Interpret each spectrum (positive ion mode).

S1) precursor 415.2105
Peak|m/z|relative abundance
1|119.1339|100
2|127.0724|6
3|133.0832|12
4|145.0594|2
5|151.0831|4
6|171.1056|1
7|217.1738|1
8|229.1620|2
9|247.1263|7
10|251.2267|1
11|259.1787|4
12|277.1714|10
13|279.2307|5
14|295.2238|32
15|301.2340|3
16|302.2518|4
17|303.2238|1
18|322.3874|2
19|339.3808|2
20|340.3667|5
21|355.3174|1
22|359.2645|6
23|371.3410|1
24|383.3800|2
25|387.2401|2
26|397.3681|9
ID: Tentative composition C24H31O6+. This scan alone may not settle the call. Much of the strong signal is not assigned to this ion. Observed at 11.5 min.

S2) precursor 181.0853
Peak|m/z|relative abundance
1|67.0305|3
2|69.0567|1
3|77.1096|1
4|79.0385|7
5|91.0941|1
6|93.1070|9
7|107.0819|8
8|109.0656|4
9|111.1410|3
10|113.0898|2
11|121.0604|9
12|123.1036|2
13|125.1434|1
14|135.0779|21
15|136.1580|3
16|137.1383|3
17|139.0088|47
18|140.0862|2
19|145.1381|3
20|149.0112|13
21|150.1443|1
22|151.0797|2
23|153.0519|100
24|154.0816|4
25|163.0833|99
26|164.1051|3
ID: Tentative composition C10H13O3+. This scan alone may not settle the call. Much of the strong signal is not assigned to this ion. Observed at 11.4 min.

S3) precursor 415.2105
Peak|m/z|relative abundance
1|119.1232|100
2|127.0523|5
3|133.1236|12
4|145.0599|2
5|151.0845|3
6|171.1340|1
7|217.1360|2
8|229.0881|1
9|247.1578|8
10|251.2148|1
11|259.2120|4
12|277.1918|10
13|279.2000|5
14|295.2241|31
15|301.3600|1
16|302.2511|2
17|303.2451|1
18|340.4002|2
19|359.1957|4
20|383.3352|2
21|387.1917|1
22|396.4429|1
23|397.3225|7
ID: Tentative composition C24H31O6+. This scan alone may not settle the call. Much of the strong signal is not assigned to this ion. Observed at 11.5 min.

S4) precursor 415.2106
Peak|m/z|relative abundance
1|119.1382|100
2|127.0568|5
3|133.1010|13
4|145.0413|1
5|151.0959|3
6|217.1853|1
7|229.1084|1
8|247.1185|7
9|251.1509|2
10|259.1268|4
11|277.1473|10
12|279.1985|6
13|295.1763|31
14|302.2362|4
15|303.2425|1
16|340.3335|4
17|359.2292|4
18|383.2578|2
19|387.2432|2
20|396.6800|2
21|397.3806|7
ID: Tentative composition C22H32NaO6+. This scan alone may not settle the call. Much of the strong signal is not assigned to this ion. Observed at 11.4 min.

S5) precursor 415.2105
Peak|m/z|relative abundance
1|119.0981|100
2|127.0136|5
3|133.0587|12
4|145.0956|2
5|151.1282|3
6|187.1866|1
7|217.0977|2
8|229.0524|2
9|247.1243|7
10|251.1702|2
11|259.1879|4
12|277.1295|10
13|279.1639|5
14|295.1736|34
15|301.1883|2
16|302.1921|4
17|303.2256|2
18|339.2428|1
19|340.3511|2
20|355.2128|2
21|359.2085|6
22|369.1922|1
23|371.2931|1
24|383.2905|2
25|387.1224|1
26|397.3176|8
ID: Tentative composition C24H31O6+. This scan alone may not settle the call. Much of the strong signal is not assigned to this ion. Observed at 11.5 min.

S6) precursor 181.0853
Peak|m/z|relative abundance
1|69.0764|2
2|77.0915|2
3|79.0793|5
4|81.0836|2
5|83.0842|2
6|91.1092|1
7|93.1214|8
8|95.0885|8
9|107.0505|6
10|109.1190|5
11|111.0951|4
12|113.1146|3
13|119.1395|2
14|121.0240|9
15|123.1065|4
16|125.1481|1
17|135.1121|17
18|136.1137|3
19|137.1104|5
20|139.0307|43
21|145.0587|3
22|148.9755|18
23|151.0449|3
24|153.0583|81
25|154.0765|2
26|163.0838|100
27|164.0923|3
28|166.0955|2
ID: Tentative composition C10H13O3+. This scan alone may not settle the call. Much of the strong signal is not assigned to this ion. Observed at 11.5 min.

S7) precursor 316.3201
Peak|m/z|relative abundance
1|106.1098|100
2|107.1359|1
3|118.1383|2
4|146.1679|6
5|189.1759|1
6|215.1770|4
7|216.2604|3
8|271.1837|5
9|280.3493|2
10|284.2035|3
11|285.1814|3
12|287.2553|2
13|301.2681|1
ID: Tentative composition C19H42NO2+. This scan alone may not settle the call. Much of the strong signal is not assigned to this ion. Observed at 11.4 min.

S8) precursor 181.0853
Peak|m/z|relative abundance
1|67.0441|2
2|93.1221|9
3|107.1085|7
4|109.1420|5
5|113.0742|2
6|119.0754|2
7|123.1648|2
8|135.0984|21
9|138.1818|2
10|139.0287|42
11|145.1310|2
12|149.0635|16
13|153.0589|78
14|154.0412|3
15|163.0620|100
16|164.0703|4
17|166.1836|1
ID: Tentative composition C10H13O3+. This scan alone may not settle the call. Much of the strong signal is not assigned to this ion. Observed at 11.4 min.

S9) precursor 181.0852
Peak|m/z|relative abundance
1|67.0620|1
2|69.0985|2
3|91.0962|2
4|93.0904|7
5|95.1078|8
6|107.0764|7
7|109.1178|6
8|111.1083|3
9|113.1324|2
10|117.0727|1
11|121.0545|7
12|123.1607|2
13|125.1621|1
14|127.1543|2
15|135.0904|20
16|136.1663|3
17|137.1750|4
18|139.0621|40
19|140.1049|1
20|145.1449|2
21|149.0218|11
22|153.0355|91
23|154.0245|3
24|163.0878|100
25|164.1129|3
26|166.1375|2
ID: Tentative composition C10H13O3+. This scan alone may not settle the call. Much of the strong signal is not assigned to this ion. Observed at 11.4 min.

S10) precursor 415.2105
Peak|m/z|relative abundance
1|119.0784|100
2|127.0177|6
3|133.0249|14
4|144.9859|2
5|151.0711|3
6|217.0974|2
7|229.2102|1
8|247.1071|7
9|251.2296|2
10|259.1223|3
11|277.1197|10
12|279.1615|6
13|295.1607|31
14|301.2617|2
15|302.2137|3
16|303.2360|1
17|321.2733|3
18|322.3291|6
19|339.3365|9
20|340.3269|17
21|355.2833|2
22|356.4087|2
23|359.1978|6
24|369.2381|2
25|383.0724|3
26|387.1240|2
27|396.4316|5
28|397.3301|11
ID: Tentative composition C24H31O6+. This scan alone may not settle the call. Much of the strong signal is not assigned to this ion. Observed at 11.6 min.

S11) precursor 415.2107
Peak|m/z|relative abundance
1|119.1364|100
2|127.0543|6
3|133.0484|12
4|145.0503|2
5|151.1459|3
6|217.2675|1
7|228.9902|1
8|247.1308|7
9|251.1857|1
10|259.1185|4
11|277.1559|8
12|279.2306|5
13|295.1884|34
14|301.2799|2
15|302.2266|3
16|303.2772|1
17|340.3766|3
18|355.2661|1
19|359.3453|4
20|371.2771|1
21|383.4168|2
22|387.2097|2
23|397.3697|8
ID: Tentative composition C22H32NaO6+. This scan alone may not settle the call. Much of the strong signal is not assigned to this ion. Observed at 11.4 min.

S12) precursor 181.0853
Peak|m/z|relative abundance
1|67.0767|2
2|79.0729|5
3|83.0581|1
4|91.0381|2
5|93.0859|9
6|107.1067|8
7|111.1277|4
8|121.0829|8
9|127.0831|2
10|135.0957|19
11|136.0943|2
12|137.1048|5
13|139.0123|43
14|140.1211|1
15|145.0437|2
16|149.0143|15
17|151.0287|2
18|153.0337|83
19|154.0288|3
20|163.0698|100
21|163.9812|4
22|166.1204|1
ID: Tentative composition C10H13O3+. This scan alone may not settle the call. Much of the strong signal is not assigned to this ion. Observed at 11.4 min.

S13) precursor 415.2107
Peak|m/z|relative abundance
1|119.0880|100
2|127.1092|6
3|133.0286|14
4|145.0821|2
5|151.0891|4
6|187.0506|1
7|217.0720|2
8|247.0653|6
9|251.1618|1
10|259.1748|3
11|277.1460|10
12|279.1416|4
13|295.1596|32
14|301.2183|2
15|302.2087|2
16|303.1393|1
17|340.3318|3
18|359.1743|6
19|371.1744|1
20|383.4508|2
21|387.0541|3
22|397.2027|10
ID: Mass differences fit H2O to 397.2027. Tentative composition C24H31O6+. This scan alone may not settle the call. Much of the strong signal is not assigned to this ion. Observed at 11.5 min.

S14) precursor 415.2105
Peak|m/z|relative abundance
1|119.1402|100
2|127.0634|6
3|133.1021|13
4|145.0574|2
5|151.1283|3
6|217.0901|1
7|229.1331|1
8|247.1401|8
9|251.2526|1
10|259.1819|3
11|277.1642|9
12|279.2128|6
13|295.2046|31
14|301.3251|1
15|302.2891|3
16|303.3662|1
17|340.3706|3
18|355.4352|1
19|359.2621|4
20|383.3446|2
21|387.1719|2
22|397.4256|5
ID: Tentative composition C24H31O6+. This scan alone may not settle the call. Much of the strong signal is not assigned to this ion. Observed at 11.4 min.

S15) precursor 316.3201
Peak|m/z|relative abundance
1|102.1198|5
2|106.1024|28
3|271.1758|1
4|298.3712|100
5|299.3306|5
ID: Tentative composition C19H42NO2+. Much of the strong signal is not assigned to this ion. Observed at 11.4 min.

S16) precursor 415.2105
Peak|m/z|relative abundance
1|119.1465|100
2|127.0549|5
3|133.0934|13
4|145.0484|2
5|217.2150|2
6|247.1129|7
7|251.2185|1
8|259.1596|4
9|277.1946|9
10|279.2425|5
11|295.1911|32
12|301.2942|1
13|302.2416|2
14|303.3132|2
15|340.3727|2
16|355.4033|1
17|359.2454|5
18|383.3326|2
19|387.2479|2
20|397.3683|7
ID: Tentative composition C24H31O6+. This scan alone may not settle the call. Much of the strong signal is not assigned to this ion. Observed at 11.5 min.

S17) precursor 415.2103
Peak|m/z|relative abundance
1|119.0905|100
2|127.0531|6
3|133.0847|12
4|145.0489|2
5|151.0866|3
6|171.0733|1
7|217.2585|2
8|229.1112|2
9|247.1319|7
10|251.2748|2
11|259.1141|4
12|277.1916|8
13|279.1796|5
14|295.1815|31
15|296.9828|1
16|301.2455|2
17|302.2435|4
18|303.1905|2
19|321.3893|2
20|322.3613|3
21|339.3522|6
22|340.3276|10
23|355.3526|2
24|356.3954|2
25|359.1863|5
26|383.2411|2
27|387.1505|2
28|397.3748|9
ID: Tentative composition C24H31O6+. This scan alone may not settle the call. Observed at 11.6 min.

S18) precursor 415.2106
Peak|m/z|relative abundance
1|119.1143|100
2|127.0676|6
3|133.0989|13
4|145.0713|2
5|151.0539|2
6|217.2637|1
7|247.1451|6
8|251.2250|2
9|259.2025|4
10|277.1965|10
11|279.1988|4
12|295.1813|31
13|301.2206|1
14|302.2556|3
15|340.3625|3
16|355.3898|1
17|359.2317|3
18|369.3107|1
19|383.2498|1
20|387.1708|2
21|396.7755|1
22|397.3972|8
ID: Tentative composition C22H32NaO6+. This scan alone may not settle the call. Much of the strong signal is not assigned to this ion. Observed at 11.4 min.

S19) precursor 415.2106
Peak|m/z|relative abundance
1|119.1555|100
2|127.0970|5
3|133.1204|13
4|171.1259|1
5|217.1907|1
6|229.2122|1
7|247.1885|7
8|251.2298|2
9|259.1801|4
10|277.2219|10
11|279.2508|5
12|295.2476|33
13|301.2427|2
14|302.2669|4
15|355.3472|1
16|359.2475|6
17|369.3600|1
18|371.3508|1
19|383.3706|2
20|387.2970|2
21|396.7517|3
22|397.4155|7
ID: Tentative composition C24H31O6+. This scan alone may not settle the call. Much of the strong signal is not assigned to this ion. Observed at 11.5 min.

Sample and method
Organism or sample type: Homo sapiens
Acquired on: LTQ Orbitrap Velos (Thermo Scientific)
Material: maternal plasma
Project: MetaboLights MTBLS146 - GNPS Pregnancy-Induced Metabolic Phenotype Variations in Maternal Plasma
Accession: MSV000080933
